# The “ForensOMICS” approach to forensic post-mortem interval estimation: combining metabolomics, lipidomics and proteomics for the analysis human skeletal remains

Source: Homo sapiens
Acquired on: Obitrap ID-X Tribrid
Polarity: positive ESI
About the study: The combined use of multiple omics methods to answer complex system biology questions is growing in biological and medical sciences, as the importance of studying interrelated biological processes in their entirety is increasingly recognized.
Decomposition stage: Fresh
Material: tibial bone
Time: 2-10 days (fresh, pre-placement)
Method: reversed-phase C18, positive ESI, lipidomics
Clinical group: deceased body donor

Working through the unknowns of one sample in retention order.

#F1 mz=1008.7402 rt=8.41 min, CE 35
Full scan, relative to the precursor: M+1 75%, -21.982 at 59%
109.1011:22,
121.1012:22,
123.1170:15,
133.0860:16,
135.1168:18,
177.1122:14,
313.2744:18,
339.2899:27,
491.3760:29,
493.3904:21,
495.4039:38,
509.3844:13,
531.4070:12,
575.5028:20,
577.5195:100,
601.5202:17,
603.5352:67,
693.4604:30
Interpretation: By mass alone: 123.1170 C9H15+, 109.1011 C8H13+.

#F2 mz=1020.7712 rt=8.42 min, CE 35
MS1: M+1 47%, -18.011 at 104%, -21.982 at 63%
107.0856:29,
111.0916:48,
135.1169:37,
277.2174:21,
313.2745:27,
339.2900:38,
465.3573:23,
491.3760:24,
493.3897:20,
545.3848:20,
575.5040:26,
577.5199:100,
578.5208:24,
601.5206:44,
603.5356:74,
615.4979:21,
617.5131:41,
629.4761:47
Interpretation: By mass alone: 111.0916 C6H11N2+, 107.0856 C8H11+.

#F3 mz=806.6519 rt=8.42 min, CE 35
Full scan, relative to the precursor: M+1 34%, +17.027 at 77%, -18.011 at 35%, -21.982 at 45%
95.0855:39 (C7H11+),
109.1012:19 (C8H13+),
121.1013:32,
168.1018:21 (C9H14NO2+),
261.2215:31 (C18H29O+),
339.2907:42 (C21H39O3+),
465.3941:24 (C29H53O4+),
493.3914:20,
507.3688:100 (C30H51O6+),
509.3849:37 (C30H53O6+),
524.3936:25 (C30H54NO6+),
533.3836:59 (C32H53O6+),
535.3992:53 (C32H55O6+),
549.4879:32 (C35H65O4+),
561.4156:20 (C34H57O6+),
575.5044:45 (C37H67O4+),
577.5203:21 (C37H69O4+),
771.6147:40 (C48H83O7+ loss of H2O + NH3)
Interpretation: Tentative composition C48H88NO8+.

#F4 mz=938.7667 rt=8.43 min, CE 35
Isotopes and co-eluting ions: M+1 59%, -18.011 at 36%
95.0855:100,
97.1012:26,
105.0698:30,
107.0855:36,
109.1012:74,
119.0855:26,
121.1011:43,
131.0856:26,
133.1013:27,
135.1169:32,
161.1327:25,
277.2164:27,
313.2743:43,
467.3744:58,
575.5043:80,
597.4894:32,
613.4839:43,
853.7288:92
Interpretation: By mass alone: 161.1327 C12H17+, 131.0856 C10H11+, 119.0855 C9H11+, 109.1012 C8H13+, 107.0855 C8H11+, 105.0698 C8H9+, 97.1012 C7H13+, 95.0855 C7H11+.

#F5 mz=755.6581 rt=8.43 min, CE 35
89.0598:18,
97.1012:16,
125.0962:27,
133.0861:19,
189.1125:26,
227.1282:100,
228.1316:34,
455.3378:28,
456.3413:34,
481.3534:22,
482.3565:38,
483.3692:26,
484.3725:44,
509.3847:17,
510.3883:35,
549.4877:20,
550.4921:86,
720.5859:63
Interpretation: By mass alone: 125.0962 C8H13O+, 97.1012 C7H13+, 89.0598 C4H9O2+. Commonly read as 89.0598 (polyethylene glycol unit), though other structures fit.

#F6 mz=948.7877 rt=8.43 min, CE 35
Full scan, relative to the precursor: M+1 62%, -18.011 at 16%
95.0855:30 (C7H11+),
109.1012:25 (C8H13+),
121.1012:19,
277.2163:27 (C18H29O2+),
339.2903:20 (C21H39O3+),
493.3898:31 (C30H53O5+),
531.4058:22 (C33H55O5+),
589.4830:19 (C37H65O5+),
597.4884:24,
599.5042:22 (C39H67O4+),
601.5198:42 (C39H69O4+),
613.4828:32,
615.4992:25 (C39H67O5+),
617.5145:25 (C39H69O5+),
629.4792:20,
631.4937:22 (C39H67O6+),
879.7435:100,
895.7385:18 (C57H99O7+ loss of 2 H2O + NH3)
Interpretation: Tentative composition C57H106NO9+.

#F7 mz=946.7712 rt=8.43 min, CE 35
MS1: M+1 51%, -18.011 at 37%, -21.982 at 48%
95.0854:33 (C7H11+),
107.0855:26 (C8H11+),
109.1011:26 (C8H13+),
121.1011:27,
151.1118:23 (C10H15O+),
179.1432:25 (C12H19O+),
261.2219:25 (C18H29O+),
277.2165:100 (C18H29O2+),
293.2115:23 (C18H29O3+),
589.4835:34 (C37H65O5+),
599.5049:41 (C39H67O4+),
601.5194:43 (C39H69O4+),
611.4677:39,
613.4819:57 (C39H65O5+),
615.4991:99 (C39H67O5+),
617.5131:93 (C39H69O5+),
629.4783:66 (C39H65O6+),
877.7281:23
Interpretation: Tentative composition C57H104NO9+.

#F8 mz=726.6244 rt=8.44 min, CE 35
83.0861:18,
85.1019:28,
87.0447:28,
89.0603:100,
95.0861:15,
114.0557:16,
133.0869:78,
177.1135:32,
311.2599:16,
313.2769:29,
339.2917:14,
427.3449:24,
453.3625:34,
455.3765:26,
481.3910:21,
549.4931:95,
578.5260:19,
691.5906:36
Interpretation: Tentative composition C43H84NO7+. The spectrum may be mixed.
